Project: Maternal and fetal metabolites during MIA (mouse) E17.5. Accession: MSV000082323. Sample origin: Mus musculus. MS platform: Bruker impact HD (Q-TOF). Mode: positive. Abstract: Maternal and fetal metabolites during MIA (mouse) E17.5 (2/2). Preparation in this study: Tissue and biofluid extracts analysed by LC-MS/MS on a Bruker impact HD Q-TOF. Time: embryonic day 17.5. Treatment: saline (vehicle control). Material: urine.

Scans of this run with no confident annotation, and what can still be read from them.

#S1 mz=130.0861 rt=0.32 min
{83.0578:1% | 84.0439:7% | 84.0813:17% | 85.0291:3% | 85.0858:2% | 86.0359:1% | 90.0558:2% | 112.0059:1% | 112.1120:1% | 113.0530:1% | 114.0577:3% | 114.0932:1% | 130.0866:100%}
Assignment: Tentatively Pipecolic acid, O=C(O)C1CCCCN1 (C6H11NO2, [M+H]+).
Assigned peaks: 84.0439 C4H6NO+ loss of C2H6O | 84.0813 C5H10N+ loss of CH2O2 | 85.0291 C4H5O2+ loss of C2H7N | 90.0558 C3H8NO2+ loss of C3H4 | 130.0866 C6H12NO2+ precursor
Chance of each structure for C6H11NO2 [M+H]+: 0.67 Pipecolic acid, O=C(O)C1CCCCN1 | 0.33 none of these

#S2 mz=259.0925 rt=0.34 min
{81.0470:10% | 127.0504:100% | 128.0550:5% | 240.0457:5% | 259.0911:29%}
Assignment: Ion formula probably C10H15N2O6+. This ion alone may not settle the call.
Assigned peaks: 127.0504 C5H7N2O2+ | 259.0911 C10H15N2O6+ precursor

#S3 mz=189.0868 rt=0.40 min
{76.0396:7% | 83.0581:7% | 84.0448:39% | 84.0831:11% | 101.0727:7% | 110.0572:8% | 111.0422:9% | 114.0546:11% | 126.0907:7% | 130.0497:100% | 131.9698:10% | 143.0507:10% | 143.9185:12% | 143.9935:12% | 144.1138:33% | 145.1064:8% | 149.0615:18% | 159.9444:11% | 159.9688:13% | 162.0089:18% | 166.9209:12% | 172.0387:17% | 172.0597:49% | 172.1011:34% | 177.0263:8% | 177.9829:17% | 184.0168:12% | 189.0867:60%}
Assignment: Tentatively Aceglutamide, CC(=O)NC(CCC(N)=O)C(=O)O (C7H12N2O4, [M+H]+).

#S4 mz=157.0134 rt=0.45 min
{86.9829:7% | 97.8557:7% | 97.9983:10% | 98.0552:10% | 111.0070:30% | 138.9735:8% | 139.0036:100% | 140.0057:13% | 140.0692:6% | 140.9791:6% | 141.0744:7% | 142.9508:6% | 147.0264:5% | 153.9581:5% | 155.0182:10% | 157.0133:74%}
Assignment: Likely formula C6H4O5 ([M+H]+, ion C6H5O5+). This scan alone may not settle the call.
Assigned peaks: 111.0070 C5H3O3+ loss of CH2O2 | 157.0133 C6H5O5+ precursor
Chance of each structure for C6H4O5 [M+H]+: 0.12 2-hydroxy-6-oxopyran-4-carboxylic acid, O=C(O)c1cc(O)oc(=O)c1 | 0.04 3-hydroxy-4-oxopyran-2-carboxylic acid, O=C(O)c1occc(=O)c1O | 0.03 5-hydroxy-4-oxopyran-3-carboxylic acid, O=C(O)c1cocc(O)c1=O | 0.81 none of these

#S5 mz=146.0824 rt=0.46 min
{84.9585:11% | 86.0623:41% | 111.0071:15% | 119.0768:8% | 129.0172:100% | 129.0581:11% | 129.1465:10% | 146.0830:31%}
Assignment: Ion formula probably C6H12NO3+. This scan alone may not settle the call. Much of the strong signal is not assigned to this ion.

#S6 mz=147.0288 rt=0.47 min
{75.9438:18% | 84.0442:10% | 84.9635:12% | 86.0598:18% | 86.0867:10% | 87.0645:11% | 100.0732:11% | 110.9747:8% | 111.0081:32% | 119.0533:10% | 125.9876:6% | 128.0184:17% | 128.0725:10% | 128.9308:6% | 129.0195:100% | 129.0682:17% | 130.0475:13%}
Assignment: Ion formula C5H7O5+; adduct and structure open. Possibly formed in the source.

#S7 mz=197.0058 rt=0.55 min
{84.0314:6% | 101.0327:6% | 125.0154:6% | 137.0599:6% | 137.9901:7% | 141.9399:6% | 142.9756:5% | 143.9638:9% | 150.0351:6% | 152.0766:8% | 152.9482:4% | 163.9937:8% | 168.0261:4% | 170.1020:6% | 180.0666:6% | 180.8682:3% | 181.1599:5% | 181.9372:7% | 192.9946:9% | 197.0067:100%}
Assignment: Ion formula C6H6NaO6+; adduct and structure open. This ion alone may not settle the call.

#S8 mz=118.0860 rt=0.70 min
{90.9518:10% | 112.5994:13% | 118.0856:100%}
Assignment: Ion formula probably C5H12NO2+. This scan alone may not settle the call.

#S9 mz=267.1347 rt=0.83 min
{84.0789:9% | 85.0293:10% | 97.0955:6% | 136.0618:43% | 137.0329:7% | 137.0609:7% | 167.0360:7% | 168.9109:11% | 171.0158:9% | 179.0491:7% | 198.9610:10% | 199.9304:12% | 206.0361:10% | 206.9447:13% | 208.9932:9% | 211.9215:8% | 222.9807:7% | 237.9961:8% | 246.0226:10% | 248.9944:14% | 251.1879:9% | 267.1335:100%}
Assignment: Ion formula probably C13H19N2O4+. This scan alone may not settle the call.

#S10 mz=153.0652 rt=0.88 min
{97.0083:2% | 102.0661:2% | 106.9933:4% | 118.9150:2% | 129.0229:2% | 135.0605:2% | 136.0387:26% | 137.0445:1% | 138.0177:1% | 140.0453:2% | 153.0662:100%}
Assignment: Tentatively N1-Methyl-4-pyridone-3-carboxamide, Cn1ccc(=O)c(C(N)=O)c1 (C7H8N2O2, [M+H]+).
Assigned peaks: 136.0387 C7H6NO2+ loss of NH3 | 153.0662 C7H9N2O2+ precursor
Chance of each structure for C7H8N2O2 [M+H]+: 0.61 N1-Methyl-4-pyridone-3-carboxamide, Cn1ccc(=O)c(C(N)=O)c1 | 0.03 2,5-dihydroxybenzenecarboximidamide, N=C(N)c1cc(O)ccc1O | 0.36 none of these

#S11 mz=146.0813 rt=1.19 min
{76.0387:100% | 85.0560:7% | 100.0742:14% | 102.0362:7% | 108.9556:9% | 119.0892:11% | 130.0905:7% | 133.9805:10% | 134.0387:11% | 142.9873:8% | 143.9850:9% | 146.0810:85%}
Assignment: Tentatively N-Isobutyrylglycine, CC(C)C(=O)NCC(=O)O (C6H11NO3, [M+H]+).
Assigned peaks: 76.0387 C2H6NO2+ loss of C4H6O | 146.0810 C6H12NO3+ precursor
Chance of each structure for C6H11NO3 [M+H]+: 0.65 N-Isobutyrylglycine, CC(C)C(=O)NCC(=O)O | 0.35 none of these

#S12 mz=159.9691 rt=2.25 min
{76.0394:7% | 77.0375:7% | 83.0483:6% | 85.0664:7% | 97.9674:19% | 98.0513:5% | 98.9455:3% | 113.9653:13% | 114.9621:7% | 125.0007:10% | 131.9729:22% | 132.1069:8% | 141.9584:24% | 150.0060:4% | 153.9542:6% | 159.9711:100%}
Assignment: Ion formula probably C4H2NO4S+. The call may need more than this one scan.

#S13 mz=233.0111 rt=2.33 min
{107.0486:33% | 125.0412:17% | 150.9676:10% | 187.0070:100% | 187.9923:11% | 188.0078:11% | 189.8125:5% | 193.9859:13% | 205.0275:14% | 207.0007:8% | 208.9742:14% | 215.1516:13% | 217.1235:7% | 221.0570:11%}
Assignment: Neutral losses: CH2O2 to 187.0070. Candidate ion formulas, none certain: C8H9O6S+ (score 0.39, explains 36%). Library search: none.

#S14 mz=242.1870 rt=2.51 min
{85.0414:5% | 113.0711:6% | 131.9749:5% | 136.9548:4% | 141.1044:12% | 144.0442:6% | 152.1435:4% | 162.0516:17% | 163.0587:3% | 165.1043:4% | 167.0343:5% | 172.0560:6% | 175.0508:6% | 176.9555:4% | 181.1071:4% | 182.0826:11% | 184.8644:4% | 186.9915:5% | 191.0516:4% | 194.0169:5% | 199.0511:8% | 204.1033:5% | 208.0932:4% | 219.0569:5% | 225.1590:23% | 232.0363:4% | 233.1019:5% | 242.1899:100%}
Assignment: Neutral losses: NH3 to 225.1590. No confident formula. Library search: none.

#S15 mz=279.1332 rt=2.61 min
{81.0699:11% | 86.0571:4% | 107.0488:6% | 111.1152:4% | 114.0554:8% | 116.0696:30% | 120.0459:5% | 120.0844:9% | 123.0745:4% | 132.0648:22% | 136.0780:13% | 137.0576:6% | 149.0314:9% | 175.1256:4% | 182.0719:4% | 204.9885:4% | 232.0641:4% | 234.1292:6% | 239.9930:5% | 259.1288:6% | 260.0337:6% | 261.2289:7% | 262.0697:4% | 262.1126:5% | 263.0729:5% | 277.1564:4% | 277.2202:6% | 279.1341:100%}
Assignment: No confident formula. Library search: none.

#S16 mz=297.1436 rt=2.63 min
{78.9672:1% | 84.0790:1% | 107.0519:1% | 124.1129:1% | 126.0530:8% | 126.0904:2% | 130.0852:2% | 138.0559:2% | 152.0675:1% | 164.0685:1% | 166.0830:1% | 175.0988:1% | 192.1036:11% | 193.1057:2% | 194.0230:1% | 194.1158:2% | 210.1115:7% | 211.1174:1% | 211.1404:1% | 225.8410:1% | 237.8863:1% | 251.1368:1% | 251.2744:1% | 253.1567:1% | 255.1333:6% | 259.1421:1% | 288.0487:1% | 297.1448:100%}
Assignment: Ion formula probably C14H21N2O5+. Likely class: Carboxylic acids and derivatives.
Assigned peaks: 124.1129 C8H14N+ | 126.0904 C7H12NO+ | 130.0852 C6H12NO2+ | 138.0559 C7H8NO2+ | 210.1115 C11H16NO3+ loss of C3H5NO2 | 253.1567 C13H21N2O3+ loss of CO2 | 255.1333 C12H19N2O4+ loss of C2H2O | 297.1448 C14H21N2O5+ precursor
Chance of each structure for C14H20N2O5 [M+H]+: 0.09 CC(=O)NC(CCCCn1cc(O)c(=O)cc1C)C(=O)O (in silico) | 0.04 CC(=O)NC(CCCCn1ccc(=O)c(O)c1C)C(=O)O (in silico) | 0.87 none of these

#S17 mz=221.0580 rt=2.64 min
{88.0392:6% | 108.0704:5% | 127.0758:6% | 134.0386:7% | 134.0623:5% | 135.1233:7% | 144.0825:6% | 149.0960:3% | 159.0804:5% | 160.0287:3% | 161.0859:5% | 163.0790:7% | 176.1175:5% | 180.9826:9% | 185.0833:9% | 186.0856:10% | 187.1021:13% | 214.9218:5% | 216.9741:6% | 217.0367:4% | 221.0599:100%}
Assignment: Ion formula C10H10ClN4+; adduct and structure open. This scan alone may not settle the call.

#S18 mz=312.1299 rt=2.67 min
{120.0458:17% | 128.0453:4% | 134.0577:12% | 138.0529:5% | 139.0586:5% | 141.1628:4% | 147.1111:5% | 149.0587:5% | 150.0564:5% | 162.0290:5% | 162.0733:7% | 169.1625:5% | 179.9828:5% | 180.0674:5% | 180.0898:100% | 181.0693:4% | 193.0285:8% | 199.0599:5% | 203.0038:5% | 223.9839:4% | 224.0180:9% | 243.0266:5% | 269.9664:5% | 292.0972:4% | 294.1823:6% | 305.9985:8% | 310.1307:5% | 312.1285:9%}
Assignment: Likely formula C12H17N5O5 ([M+H]+, ion C12H18N5O5+).
Assigned peaks: 128.0453 C4H6N3O2+ | 149.0587 C9H9O2+ | 162.0290 C7H4N3O2+ | 312.1285 C12H18N5O5+ precursor
Chance of each structure for C12H17N5O5 [M+H]+: 0.25 N2,N2-Dimethylguanosine, CN(C)c1nc2c(ncn2C2OC(CO)C(O)C2O)c(=O)[nH]1 | 0.75 none of these

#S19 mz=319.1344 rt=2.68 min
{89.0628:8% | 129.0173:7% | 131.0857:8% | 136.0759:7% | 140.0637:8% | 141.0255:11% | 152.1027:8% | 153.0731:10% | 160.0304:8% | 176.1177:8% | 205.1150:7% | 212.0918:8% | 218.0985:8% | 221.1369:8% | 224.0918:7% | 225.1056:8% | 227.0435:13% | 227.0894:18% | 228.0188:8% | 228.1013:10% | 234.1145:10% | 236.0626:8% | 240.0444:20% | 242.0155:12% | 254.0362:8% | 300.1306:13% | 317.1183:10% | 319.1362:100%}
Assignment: No confident formula. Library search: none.
